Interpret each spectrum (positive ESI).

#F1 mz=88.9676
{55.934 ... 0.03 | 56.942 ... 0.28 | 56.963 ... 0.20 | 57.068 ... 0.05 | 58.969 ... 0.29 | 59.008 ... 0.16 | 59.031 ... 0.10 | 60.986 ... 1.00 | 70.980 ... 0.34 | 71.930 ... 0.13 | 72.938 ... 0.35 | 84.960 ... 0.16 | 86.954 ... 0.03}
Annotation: Likely inorganic or metal-containing ion. Confidence 0.80. Retention 3.9 min.

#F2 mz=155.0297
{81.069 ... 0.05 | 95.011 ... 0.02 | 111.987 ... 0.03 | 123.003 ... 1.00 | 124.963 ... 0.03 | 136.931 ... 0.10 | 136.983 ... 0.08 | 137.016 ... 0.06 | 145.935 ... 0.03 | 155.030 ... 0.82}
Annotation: Likely inorganic or metal-containing ion. A better scan would help confirm this. Confidence 0.55. Retention 3.9 min.

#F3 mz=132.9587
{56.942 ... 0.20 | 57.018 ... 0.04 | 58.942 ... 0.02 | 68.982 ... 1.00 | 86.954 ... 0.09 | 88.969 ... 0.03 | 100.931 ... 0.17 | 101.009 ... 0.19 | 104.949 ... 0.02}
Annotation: Likely inorganic or metal-containing ion. Confidence 0.80. Retention 3.1 min.

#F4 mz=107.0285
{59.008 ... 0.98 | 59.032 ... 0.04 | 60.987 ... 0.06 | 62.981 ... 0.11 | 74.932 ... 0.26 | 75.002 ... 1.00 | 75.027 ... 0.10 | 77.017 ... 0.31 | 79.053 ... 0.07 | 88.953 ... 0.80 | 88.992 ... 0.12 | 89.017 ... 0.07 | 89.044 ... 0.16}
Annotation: Mass differences fit CH2O to 77.017, CH4O to 75.002. Retention 4.1 min.

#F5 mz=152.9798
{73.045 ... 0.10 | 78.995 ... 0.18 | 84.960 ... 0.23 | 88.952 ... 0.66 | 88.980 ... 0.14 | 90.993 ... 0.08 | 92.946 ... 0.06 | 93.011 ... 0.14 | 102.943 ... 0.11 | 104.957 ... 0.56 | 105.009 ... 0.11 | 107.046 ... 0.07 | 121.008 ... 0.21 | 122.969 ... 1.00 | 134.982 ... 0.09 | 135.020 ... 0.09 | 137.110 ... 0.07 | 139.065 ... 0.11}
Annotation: Likely inorganic or metal-containing ion. Confidence 0.80. Retention 3.4 min.

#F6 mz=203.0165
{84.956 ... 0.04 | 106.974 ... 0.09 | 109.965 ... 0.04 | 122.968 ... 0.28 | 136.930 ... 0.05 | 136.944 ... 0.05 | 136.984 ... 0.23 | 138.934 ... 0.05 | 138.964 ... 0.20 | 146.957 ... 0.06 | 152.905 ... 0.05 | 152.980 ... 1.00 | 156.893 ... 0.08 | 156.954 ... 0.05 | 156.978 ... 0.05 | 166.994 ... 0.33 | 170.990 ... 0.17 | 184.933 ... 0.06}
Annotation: Likely inorganic or metal-containing ion. Confidence 0.80. Retention 3.7 min.

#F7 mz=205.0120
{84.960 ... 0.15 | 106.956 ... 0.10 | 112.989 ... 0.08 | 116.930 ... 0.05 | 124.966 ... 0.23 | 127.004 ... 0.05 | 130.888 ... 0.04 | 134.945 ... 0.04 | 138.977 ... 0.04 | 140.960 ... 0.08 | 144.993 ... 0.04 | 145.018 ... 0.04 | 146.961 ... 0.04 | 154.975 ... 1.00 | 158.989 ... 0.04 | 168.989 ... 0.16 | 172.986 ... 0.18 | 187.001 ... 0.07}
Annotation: Likely inorganic or metal-containing ion. Confidence 0.80. Retention 4.5 min.

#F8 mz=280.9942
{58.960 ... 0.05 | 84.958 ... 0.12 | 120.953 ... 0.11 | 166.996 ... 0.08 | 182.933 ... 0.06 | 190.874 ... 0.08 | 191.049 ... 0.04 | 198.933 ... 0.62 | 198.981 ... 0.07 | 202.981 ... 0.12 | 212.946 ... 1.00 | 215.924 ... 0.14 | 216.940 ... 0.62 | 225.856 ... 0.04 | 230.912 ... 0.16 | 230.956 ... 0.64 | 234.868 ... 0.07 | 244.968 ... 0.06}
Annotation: Likely inorganic or metal-containing ion. Confidence 0.80. Retention 4.2 min.

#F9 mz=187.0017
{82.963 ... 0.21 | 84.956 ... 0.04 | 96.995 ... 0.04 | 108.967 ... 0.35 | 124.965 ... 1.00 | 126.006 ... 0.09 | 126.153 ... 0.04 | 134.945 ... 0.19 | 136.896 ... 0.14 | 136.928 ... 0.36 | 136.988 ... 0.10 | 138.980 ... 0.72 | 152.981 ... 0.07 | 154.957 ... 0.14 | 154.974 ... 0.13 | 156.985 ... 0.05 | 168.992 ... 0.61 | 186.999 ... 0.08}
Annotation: Likely inorganic or metal-containing ion. Confidence 0.80. Retention 4.1 min.

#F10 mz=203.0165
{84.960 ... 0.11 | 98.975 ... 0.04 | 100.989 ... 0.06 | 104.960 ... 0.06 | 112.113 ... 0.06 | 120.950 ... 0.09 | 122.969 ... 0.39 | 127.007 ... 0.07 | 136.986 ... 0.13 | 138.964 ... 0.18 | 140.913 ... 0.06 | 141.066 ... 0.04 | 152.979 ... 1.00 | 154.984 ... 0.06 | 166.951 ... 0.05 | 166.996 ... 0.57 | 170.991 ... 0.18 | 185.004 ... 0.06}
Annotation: Likely inorganic or metal-containing ion. Confidence 0.80. Retention 4.5 min.

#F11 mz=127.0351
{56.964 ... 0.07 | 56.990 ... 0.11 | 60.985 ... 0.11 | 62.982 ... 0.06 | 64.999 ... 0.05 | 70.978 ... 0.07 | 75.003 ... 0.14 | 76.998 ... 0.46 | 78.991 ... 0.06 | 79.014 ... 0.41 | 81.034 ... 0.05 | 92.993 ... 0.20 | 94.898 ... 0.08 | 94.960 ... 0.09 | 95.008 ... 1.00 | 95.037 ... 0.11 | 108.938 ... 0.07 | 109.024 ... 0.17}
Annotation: Probably not a sample metabolite as such: magnesium adduct ion, MgC3H7N2O2+. Confidence 0.71. Retention 3.3 min.

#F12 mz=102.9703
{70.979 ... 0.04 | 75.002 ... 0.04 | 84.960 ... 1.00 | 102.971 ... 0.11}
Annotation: Likely inorganic or metal-containing ion. Confidence 0.80. Retention 4.7 min.

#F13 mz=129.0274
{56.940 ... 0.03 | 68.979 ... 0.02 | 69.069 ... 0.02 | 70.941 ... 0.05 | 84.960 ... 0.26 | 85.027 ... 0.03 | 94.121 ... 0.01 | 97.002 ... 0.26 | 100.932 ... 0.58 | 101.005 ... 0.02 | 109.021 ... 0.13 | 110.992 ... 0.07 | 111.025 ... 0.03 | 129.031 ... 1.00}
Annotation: Likely inorganic or metal-containing ion. Confidence 0.80. Retention 2.7 min.

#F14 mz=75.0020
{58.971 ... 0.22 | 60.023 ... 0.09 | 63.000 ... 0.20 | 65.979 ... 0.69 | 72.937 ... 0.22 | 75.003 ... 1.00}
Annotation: Likely inorganic or metal-containing ion. Confidence 0.80. Retention 2.7 min.

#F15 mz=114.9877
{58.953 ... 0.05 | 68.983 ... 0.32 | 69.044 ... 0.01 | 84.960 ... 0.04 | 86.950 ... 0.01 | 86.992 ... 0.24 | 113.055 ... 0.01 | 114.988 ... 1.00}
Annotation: Likely inorganic or metal-containing ion. A better scan would help confirm this. Confidence 0.57. Retention 4.1 min.

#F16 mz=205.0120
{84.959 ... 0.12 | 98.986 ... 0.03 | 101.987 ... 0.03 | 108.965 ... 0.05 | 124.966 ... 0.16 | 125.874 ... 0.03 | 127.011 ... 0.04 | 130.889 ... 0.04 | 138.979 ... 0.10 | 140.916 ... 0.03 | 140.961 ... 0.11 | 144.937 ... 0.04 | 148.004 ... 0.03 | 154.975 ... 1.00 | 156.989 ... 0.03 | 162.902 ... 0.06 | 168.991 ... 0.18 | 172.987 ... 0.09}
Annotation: Likely inorganic or metal-containing ion. Confidence 0.80. Retention 3.5 min.

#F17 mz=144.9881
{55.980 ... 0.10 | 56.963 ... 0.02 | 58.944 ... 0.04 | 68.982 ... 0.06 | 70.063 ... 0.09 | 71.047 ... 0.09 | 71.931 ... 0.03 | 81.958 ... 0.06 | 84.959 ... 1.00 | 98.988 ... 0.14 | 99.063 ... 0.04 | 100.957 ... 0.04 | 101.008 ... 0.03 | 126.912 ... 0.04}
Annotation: Likely inorganic or metal-containing ion. Confidence 0.80. Retention 3.8 min.

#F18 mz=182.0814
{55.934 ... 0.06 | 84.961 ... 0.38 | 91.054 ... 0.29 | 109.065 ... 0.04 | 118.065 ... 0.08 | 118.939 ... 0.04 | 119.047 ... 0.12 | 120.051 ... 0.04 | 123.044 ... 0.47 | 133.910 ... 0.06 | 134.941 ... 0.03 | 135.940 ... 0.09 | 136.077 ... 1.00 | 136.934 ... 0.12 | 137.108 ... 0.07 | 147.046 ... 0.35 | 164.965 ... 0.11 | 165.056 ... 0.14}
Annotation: Likely Tyrosine, NC(Cc1ccc(O)cc1)C(=O)O (C9H11NO3, [M+H]+). Class: Carboxylic acids and derivatives. A better scan would help confirm this. Confidence 0.85. Retention 2.8 min.
Chance of each structure for C9H11NO3 [M+H]+: 85% Tyrosine, NC(Cc1ccc(O)cc1)C(=O)O | 15% other
Annotated peaks: 136.077 C8H10NO+ tyrosine immonium | 123.044 C7H7O2+ | 118.065 C8H8N+ | 91.054 C7H7+ benzyl/tropylium

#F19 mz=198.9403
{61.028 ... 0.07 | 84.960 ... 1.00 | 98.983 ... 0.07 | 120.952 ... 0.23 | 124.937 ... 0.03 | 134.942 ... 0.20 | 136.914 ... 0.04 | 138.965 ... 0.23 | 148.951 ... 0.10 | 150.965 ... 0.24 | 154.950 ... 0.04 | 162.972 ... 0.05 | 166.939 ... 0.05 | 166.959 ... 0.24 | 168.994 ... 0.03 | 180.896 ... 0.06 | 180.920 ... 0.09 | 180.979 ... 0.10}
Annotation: Likely inorganic or metal-containing ion. Confidence 0.80. Retention 3.1 min.

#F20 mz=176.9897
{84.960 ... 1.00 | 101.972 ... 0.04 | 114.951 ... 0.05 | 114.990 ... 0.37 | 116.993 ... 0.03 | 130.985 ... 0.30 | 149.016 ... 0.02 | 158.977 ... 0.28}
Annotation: Likely inorganic or metal-containing ion. Confidence 0.80. Retention 3.1 min.

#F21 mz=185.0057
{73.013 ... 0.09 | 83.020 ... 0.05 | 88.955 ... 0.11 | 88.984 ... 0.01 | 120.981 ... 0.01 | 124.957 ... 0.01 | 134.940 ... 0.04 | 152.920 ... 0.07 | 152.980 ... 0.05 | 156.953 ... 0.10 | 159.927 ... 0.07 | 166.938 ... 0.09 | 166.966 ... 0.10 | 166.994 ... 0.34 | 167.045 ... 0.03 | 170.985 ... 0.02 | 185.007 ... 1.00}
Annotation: Ion formula probably C5H6NaO6+. This ion alone may not settle the call. Retention 2.8 min.

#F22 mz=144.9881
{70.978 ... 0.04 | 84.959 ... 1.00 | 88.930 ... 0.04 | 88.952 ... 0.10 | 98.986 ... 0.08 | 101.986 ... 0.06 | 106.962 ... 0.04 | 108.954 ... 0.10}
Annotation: Likely inorganic or metal-containing ion. Confidence 0.80. Retention 3.3 min.

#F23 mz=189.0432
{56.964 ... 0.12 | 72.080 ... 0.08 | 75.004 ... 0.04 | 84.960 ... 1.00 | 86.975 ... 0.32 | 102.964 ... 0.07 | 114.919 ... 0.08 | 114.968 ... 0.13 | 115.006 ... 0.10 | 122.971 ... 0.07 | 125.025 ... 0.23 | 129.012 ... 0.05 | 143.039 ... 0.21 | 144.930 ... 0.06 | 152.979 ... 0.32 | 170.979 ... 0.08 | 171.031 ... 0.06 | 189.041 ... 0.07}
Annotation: Probably not a sample metabolite as such: calcium adduct ion, CaC6H13O4+. Confidence 0.72. Retention 3.8 min.

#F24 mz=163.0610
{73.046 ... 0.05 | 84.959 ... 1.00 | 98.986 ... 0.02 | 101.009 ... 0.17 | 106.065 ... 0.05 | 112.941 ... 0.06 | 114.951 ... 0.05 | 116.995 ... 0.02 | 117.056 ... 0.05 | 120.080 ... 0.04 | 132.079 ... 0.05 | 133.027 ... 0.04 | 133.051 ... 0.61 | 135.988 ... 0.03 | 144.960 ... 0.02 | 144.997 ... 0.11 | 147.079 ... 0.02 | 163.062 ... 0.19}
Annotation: Mass differences fit CH2O to 133.051. Retention 3.2 min.

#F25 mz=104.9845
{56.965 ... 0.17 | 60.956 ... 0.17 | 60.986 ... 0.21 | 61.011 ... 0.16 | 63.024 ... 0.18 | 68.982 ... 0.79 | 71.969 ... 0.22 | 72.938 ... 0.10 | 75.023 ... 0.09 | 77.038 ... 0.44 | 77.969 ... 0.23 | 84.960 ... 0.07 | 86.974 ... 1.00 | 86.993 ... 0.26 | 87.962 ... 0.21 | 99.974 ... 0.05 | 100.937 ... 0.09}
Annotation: Likely inorganic or metal-containing ion. A better scan would help confirm this. Confidence 0.63. Retention 3.1 min.

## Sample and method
MS platform: 6545 Q-TOF LC/MS
Run type: blank
Dataset: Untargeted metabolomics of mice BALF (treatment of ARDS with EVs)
